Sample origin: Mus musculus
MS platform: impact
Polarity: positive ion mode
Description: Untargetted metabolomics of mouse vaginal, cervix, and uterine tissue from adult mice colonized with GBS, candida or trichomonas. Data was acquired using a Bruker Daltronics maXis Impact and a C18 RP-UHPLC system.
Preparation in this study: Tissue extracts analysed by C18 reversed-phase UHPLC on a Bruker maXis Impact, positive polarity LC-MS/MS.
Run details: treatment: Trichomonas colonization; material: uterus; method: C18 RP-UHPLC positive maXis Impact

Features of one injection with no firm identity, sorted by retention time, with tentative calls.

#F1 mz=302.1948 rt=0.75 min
strong (>30%): 102.091 [C5H12NO+] 123.116 [C9H15+]
medium (5-30%): 81.070 [C6H9+] 84.082 95.086 [C7H11+] 124.121 128.107 [C7H14NO+] 302.195 [C15H28NO5+ precursor]
weak (<5%): 103.095
Which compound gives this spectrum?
[M+H]+ of C15H27NO5; best candidate, uncertain: CC1(C)CC(OC(=O)CCC(=O)O)CC(C)(C)N1CCO. (p = 0.66).
Ranked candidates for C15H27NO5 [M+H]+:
- CC1(C)CC(OC(=O)CCC(=O)O)CC(C)(C)N1CCO: 0.66
- CC1(C)CC(O)CC(C)(C)N1CCOC(=O)CCC(=O)O: 0.05
- CCON1C(C)(C)CC(OC(=O)CCC(=O)O)CC1(C)C: 0.04
- CC(O)N1C(C)(C)CC(OC(=O)CCC(=O)O)CC1(C)C: 0.03
- something else: 0.22

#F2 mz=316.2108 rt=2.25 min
strong (>30%): 102.091 [C5H12NO+] 123.117 [C9H15+]
medium (5-30%): 81.071 [C6H9+] 84.081 [C5H10N+] 115.039 [C5H7O3+] 128.106 [C7H14NO+] 149.059 [C9H9O2+] 316.212 [C16H30NO5+ precursor]
weak (<5%): 105.034
Identity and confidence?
Likely formula C16H29NO5 ([M+H]+, ion C16H30NO5+). Class: Fatty Acyls. (p = 0.90).
Ranked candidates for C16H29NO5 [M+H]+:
- COC(=O)CCC(=O)OCCN1C(C)(C)CC(O)CC1(C)C: 0.11
- CC1(C)CC(OC(=O)CCCC(=O)O)CC(C)(C)N1CCO (in silico): 0.03
- COC(=O)CCC(=O)OC1CC(C)(C)N(CCO)C(C)(C)C1 (in silico): 0.03
- something else: 0.83

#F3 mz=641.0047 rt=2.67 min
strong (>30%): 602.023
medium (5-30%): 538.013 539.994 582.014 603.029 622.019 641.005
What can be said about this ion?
Reads as inorganic or metal-containing ion. This scan alone may not settle the call. (p = 0.62)

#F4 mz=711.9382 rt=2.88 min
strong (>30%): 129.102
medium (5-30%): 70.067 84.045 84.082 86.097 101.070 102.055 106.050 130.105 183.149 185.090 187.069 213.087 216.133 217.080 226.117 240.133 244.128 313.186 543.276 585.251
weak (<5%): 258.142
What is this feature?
Low-mass fragments fit 106.050 C3H8NO3+, 102.055 C4H8NO2+, 101.070 C4H9N2O+, 86.097 C5H12N+, 84.082 C5H10N+, 84.045 C4H6NO+. Often a marker: 84.082 (lysine or pipecolate immonium); isomers are possible.

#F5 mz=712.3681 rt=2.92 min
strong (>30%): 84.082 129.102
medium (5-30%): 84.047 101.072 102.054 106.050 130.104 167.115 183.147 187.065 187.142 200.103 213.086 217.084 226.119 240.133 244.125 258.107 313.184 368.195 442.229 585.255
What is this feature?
Low-mass fragments fit 106.050 C3H8NO3+, 102.054 C4H8NO2+.

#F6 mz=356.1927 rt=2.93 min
strong (>30%): 271.141 [C14H20N2NaO2+ (loss of C4H7NO)] 356.194 [C18H27N3NaO3+ precursor]
medium (5-30%): 272.143
weak (<5%): 164.105 [C8H15NNaO+] 244.116 [C12H17N2NaO2+•] 266.952 354.185
Best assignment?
Likely formula C18H27N3O3 ([M+Na]+, ion C18H27N3NaO3+). Another ion of the same compound would help confirm this. (p = 0.83)

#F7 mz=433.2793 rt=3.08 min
strong (>30%): 98.060 [C5H8NO+] 178.121 [C9H14N4+•] 263.173 348.228 [C19H30N3O3+ (loss of C4H7NO)] 433.281 [C23H37N4O4+ precursor]
medium (5-30%): 124.076 [C7H10NO+] 209.125 264.176 349.229 431.188
weak (<5%): 93.072 179.126
Annotation?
[M+H]+ of C23H36N4O4; best candidate, uncertain: O=C1CCCN1CCC(CC(CCN1CCCC1=O)N1CCCC1=O)N1CCCC1=O. (p = 0.69).
Ranked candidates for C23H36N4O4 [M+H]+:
- O=C1CCCN1CCC(CC(CCN1CCCC1=O)N1CCCC1=O)N1CCCC1=O: 0.69
- something else: 0.31

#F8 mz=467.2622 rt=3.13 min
strong (>30%): 467.262 [C24H36N4NaO4+ precursor]
medium (5-30%): 382.210
weak (<5%): 190.125 244.116 297.159 [C18H21N2O2+] 383.213 446.859 465.238
Identity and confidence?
Best ion formula, uncertain: C24H36N4NaO4+. (p = 0.56).
Ranked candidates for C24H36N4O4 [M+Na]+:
- CCCNC(=O)N(C)CC1Oc2ncc(C3=CCCC3)cc2C(=O)N(C(C)CO)CC1C: 0.07
- CC(C)NC(=O)N1CCC(CC(=O)O)C(CCN2CC3CC(C2)c2cccc(=O)n2C3)C1: 0.04
- something else: 0.89

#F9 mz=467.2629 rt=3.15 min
strong (>30%): 467.262 [C24H36N4NaO4+ precursor]
medium (5-30%): 382.211 383.212
weak (<5%): 84.080 [C5H10N+] 120.083 129.106 164.106 [C10H14NO+] 190.118 [C7H16N3O3+] 465.240
Annotation?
Best ion formula, uncertain: C24H36N4NaO4+. (p = 0.53).
Ranked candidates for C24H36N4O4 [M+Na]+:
- CCCNC(=O)N(C)CC1Oc2ncc(C3=CCCC3)cc2C(=O)N(C(C)CO)CC1C: 0.11
- CC(C)NC(=O)N(C)CC1Oc2ccc(NC(=O)C3CC3)cc2C(=O)N(C(C)C)CC1C (in silico): 0.06
- CC(C)NC(=O)N1CCC(CC(=O)O)C(CCN2CC3CC(C2)c2cccc(=O)n2C3)C1: 0.04
- something else: 0.79

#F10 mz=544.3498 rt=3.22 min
strong (>30%): 459.296 [C25H39N4O4+ (loss of C4H7NO)] 544.350 [C29H46N5O5+ precursor]
medium (5-30%): 98.061 119.085 [C9H11+] 124.075 [C7H10NO+] 150.091 [C9H12NO+] 204.138 [C13H18NO+] 235.142 289.190 [C17H25N2O2+] 374.245 460.300
weak (<5%): 209.125 [C6H17N4O4+] 290.192
What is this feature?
Best ion formula, uncertain: C29H46N5O5+. (p = 0.60).
Ranked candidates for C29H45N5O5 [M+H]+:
- O=C1CCCN1CCC(CC(CC(CCN1CCCC1=O)N1CCCC1=O)N1CCCC1=O)N1CCCC1=O: 0.31
- something else: 0.69

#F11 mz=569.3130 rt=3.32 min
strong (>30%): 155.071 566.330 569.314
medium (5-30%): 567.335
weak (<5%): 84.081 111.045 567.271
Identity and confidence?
Low-mass fragments fit 155.071 C8H11O3+, 84.081 C5H10N+.

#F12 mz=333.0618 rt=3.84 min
strong (>30%): 333.063 [C12H14N4NaO4S+ precursor]
medium (5-30%): 108.045 156.012 [C6H6NO2S+] 156.075
weak (<5%): 177.042 [C10H6N2Na+]
Best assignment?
Likely formula C12H14N4O4S ([M+Na]+, ion C12H14N4NaO4S+). This scan alone may not settle the call. (p = 0.87).
Ranked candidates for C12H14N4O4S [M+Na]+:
- Sulfadimethoxine, COc1cc(NS(=O)(=O)c2ccc(N)cc2)nc(OC)n1: 0.19
- Sulfadoxine, COc1ncnc(NS(=O)(=O)c2ccc(N)cc2)c1OC: 0.11
- something else: 0.70

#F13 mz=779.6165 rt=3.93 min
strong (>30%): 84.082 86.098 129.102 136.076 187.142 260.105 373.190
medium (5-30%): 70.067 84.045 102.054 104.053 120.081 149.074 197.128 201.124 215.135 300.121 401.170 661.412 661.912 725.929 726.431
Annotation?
Low-mass fragments fit 136.076 C8H10NO+, 120.081 C8H10N+, 102.054 C4H8NO2+, 84.045 C4H6NO+. Often a marker: 136.076 (tyrosine immonium), 120.081 (phenylalanine immonium), 84.045 (glutamate or glutamine fragment); isomers are possible.

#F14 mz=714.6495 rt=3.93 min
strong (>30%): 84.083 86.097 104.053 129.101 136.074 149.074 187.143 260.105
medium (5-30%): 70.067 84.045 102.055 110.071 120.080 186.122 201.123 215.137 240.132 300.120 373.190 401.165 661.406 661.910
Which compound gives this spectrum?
Low-mass fragments fit 120.080 C8H10N+, 102.055 C4H8NO2+, 86.097 C5H12N+, 84.045 C4H6NO+. Often a marker: 120.080 (phenylalanine immonium), 86.097 (leucine or isoleucine immonium), 84.045 (glutamate or glutamine fragment); isomers are possible.

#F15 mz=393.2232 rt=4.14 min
strong (>30%): 375.213 [C20H32NaO5+ (loss of H2O)] 393.224 [C20H34NaO6+ precursor]
medium (5-30%): 376.218 391.199
weak (<5%): 132.045 158.057 365.158
Annotation?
[M+Na]+ of C20H34O6; best candidate, uncertain: 6-keto-PGF1a, CCCCCC(O)C=CC1C(O)CC(O)C1CC(=O)CCCCC(=O)O. (p = 0.55).
Ranked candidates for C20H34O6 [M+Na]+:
- 6-keto-PGF1a, CCCCCC(O)C=CC1C(O)CC(O)C1CC(=O)CCCCC(=O)O: 0.55
- CC1(O)CC23CC1CCC2C(C)(O)C1CC(O)C(C)(C)C1(O)C(O)C3O: 0.06
- 19R-Hydroxy-PGE1, CC(O)CCCC(O)C=CC1C(O)CC(=O)C1CCCCCCC(=O)O: 0.03
- something else: 0.36
